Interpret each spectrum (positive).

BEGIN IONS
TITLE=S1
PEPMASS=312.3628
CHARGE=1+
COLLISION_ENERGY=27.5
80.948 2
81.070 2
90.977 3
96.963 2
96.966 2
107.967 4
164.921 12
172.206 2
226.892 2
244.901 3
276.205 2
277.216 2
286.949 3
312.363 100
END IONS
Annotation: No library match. No confident formula. By mass alone: 172.206 C11H26N+, 81.070 C6H9+. The spectrum may be mixed. It comes off at 0.3 min.

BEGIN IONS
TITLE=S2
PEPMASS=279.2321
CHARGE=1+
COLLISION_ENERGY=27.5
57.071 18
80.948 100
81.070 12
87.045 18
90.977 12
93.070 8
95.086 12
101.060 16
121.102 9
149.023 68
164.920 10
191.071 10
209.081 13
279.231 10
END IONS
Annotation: The ion is C18H31O2+. A better scan would help confirm this. Much of the strong signal is not assigned to this ion. The spectrum may be mixed. It comes off at 0.3 min.

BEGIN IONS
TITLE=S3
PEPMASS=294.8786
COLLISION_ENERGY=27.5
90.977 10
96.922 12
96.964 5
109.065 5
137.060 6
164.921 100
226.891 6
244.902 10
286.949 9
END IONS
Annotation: Reads as inorganic or metal-containing ion. A better scan would help confirm this. (p = 0.78) The spectrum may be mixed. It comes off at 0.4 min.

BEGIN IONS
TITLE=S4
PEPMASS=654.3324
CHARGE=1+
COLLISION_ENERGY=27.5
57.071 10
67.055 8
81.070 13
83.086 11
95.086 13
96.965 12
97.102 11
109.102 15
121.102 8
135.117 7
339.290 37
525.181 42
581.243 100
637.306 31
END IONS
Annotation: Ion formula probably C33H54NO8P2+. This spectrum alone may not be enough to confirm it. (p = 0.69) The spectrum may be mixed. It comes off at 0.4 min.
Chance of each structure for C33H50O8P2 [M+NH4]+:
CC(C)(C)c1ccc(OP2(=O)OCC3(CO2)COP(=O)(Oc2ccc(C(C)(C)C)cc2C(C)(C)C)OC3)c(C(C)(C)C)c1: 0.34
something else: 0.66

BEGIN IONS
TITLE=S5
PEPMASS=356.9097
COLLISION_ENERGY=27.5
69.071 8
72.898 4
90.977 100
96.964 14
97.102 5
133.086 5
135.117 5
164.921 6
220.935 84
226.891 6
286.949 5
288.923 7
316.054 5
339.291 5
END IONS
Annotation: Reads as inorganic or metal-containing ion. A better scan would help confirm this. (p = 0.78) The spectrum may be mixed. It comes off at 0.4 min.

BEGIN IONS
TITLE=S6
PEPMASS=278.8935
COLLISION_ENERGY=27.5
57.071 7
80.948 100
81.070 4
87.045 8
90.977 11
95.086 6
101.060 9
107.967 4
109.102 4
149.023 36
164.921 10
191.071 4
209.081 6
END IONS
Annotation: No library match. No confident formula. The spectrum may be mixed. It comes off at 0.4 min.

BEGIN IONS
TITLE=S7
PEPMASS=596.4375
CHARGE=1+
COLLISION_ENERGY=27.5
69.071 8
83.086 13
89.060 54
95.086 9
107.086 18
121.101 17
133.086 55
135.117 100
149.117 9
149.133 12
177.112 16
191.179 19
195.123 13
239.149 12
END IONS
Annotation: Ion formula probably C30H62NO10+. (p = 0.52). It comes off at 0.4 min.

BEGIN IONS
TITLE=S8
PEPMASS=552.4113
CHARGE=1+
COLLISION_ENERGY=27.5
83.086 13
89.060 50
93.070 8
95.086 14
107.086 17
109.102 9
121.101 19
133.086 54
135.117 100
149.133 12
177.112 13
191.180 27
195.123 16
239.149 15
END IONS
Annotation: Ion formula probably C28H58NO9+. (p = 0.64). It comes off at 0.4 min.

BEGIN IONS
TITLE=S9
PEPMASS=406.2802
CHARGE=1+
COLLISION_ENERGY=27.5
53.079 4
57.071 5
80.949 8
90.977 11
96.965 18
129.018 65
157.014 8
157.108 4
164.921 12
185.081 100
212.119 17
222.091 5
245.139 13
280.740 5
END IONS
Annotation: Tentatively CCCCCCOC(=O)C(O)(CC(=O)OCCCC)CC(=O)OCCCC or a related isomer (C20H36O7, [M+NH4]+). (p = 0.52). It comes off at 0.4 min.
Chance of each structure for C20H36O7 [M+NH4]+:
CCCCCCOC(=O)C(O)(CC(=O)OCCCC)CC(=O)OCCCC: 0.41
CCCCCCOC(=O)CC(O)(CC(=O)OCCCC)C(=O)OCCCC (in silico): 0.07
something else: 0.52

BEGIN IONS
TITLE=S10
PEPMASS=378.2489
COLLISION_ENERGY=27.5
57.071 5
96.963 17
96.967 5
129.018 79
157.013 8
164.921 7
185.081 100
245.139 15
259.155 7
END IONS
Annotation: [M+NH4]+ of C18H32O7, probably Tributyl citrate, CCCCOC(=O)CC(O)(CC(=O)OCCCC)C(=O)OCCCC. Likely class: Carboxylic acids and derivatives. (p = 0.72). It comes off at 0.4 min.
Chance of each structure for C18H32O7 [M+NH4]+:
Tributyl citrate, CCCCOC(=O)CC(O)(CC(=O)OCCCC)C(=O)OCCCC: 0.72
tris(2-methylpropyl) 2-hydroxypropane-1,2,3-tricarboxylate, CC(C)COC(=O)CC(O)(CC(=O)OCC(C)C)C(=O)OCC(C)C: 0.05
dibutyl 2-(1-butylperoxyethenyl)-2-hydroxybutanedioate, C=C(OOCCCC)C(O)(CC(=O)OCCCC)C(=O)OCCCC: 0.03
something else: 0.20

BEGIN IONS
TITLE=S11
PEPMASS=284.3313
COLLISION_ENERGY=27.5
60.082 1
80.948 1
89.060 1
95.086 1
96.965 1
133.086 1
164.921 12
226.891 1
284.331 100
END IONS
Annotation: Ion formula probably C19H42N+. This spectrum alone may not be enough to confirm it. It comes off at 0.4 min.

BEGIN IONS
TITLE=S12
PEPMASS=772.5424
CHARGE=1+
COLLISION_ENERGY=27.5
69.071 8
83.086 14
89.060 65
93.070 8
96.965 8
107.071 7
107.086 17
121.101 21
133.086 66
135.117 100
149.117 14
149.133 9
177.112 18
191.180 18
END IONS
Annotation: Ion formula probably C38H78NO14+. This spectrum alone may not be enough to confirm it. (p = 0.80). It comes off at 0.4 min.

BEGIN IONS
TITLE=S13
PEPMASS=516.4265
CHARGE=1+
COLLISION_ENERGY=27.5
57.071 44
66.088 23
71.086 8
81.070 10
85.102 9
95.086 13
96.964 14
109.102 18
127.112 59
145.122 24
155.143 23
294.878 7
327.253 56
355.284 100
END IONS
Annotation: The ion is C29H58NO6+. Likely class: Glycerolipids. (p = 1.00). It comes off at 0.4 min.

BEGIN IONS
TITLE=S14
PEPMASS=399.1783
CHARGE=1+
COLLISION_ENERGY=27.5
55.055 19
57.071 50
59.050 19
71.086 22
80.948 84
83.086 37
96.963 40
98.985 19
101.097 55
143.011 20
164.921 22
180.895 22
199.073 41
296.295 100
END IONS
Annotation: The ion is C18H32KO7+. This ion alone may not settle the call. It comes off at 0.4 min.

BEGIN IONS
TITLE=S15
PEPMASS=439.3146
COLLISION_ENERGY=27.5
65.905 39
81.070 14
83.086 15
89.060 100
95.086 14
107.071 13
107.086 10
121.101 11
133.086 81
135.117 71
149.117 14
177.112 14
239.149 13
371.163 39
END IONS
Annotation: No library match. No confident formula. By mass alone: 133.086 C6H13O3+, 95.086 C7H11+, 89.060 C4H9O2+, 83.086 C6H11+, 81.070 C6H9+. Possible markers: 133.086 (polyethylene glycol unit), 89.060 (polyethylene glycol unit). It comes off at 0.5 min.

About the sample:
Sample origin: Homo sapiens
MS platform: Thermo Q Exactive Orbitrap
Preparation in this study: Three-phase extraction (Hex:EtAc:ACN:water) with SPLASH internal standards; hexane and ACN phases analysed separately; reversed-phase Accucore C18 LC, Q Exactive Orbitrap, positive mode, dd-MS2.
This injection: material: adipose tissue; extract: hexane phase (neutral lipids); clinical group: healthy; extraction phase: HEX; sample source: Gluteal WAT
Study: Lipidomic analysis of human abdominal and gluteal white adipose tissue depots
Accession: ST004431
